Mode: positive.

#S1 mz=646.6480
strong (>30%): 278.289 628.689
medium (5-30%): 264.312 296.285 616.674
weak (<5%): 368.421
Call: Ion formula C43H84NO2+; adduct and structure open. This scan alone may not settle the call. Some main peaks are unassigned, so the spectrum may be mixed. Retention 25.5 min.

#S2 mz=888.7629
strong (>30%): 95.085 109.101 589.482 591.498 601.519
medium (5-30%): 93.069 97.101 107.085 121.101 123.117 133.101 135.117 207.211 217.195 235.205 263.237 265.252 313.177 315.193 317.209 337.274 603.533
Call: Ion formula probably C55H102NO7+. Retention 25.5 min.
Peak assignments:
603.533 C39H71O4+
601.519 C39H69O4+
591.498 C37H67O5+
589.482 C37H65O5+
337.274 C21H37O3+
265.252 C18H33O+
263.237 C18H31O+
235.205 C16H27O+
217.195 C16H25+
207.211 C15H27+
135.117 C10H15+
133.101 C10H13+
123.117 C9H15+
121.101 C9H13+
109.101 C8H13+
107.085 C8H11+
97.101 C7H13+
95.085 C7H11+
93.069 C7H9+

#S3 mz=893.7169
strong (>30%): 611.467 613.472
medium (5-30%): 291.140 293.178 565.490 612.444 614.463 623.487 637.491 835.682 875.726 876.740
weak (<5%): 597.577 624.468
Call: Ion formula probably C55H98NaO7+. Retention 25.5 min.
Peak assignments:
611.467 C39H63O5+
291.140 C11H24NaO7+

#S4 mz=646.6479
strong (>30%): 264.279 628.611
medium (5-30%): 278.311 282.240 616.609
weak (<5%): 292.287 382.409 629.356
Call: Ion formula C43H84NO2+; adduct and structure open. This scan alone may not settle the call. Retention 25.6 min.

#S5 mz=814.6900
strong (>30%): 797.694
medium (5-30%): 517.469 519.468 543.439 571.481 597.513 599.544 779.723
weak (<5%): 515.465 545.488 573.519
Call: Ion formula probably C51H92NO6+. This scan alone may not settle the call. Retention 25.6 min.

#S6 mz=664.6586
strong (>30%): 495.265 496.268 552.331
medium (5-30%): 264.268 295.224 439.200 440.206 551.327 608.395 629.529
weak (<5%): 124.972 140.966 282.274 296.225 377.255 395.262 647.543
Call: Ion formula probably C43H86NO3+. Some main peaks are unassigned, so the spectrum may be mixed. Retention 25.6 min.

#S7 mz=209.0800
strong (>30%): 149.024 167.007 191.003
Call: Ion formula probably C11H13O4+. This scan alone may not settle the call. Some main peaks are unassigned, so the spectrum may be mixed. Retention 25.6 min.

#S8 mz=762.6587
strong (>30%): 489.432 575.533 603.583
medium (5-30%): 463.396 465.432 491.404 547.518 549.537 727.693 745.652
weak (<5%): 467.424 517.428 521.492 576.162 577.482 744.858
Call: Ion formula probably C47H88NO6+. Retention 25.7 min.

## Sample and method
Sample origin: Homo sapiens
MS platform: LTQ Velos ETD
This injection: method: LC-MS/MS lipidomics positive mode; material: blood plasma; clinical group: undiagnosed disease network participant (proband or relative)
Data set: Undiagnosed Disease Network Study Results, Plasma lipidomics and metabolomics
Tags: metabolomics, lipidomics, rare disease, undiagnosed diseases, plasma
